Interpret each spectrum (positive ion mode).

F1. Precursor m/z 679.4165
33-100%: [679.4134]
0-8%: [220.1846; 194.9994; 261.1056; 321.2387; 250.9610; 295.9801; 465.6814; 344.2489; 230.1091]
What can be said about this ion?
Composition C39H60NaO8+; not identified further. This ion alone may not settle the call. Retention time: 7.4 min.

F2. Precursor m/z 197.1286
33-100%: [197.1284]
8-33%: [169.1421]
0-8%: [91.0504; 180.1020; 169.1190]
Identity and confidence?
Best ion formula, uncertain: C10H17N2O2+. This scan alone may not settle the call. Retention time: 7.4 min.

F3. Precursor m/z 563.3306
33-100%: [563.3323 [precursor]]
8-33%: [195.0046; 369.3338 [C23H45O3+]; 370.3399; 176.9895]
0-8%: [95.0890; 545.3098; 470.4255; 471.2646; 329.8277]
Which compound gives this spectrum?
Probably LPG 20:0, C26H53O9P, as [M+Na]+. Estimated probability 0.75. Retention time: 7.6 min.

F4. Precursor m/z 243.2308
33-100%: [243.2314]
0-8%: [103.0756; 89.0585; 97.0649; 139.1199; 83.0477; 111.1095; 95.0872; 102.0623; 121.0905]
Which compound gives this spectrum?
Best ion formula, uncertain: C15H31O2+. Retention time: 7.3 min.

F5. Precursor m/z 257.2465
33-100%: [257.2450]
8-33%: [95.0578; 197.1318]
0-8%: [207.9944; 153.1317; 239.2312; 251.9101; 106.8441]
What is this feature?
Composition C16H33O2+; not identified further. This scan alone may not settle the call. Retention time: 7.6 min.

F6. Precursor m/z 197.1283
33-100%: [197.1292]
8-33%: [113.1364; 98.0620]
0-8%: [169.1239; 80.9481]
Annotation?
Best ion formula, uncertain: C10H17N2O2+. This scan alone may not settle the call. Retention time: 7.6 min.

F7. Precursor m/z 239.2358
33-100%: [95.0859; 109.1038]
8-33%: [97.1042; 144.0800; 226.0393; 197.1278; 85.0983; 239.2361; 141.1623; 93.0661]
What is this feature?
Best ion formula, uncertain: C16H31O+. Some main peaks are unassigned, so the spectrum may be mixed. Retention time: 7.6 min.

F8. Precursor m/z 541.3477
33-100%: [369.3323 [C23H45O3+]; 370.3340]
8-33%: [371.3444; 367.3086; 240.0986; 95.0884; 226.1098; 211.1615; 347.2256; 268.1314]
Which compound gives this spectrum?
A weak lead: LPG 20:0, C26H53O9P, [M+H]+. Estimated probability 0.51. Retention time: 7.5 min.

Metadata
Species: Staphylococcus haemolyticus
MS platform: maXis
Sample metadata: material: bacterial culture supernatant extract; extract: methanol; medium: Tryptic Soy Broth; setting: healthy human skin isolate
Title: Staphylococcus healthy skin isolates
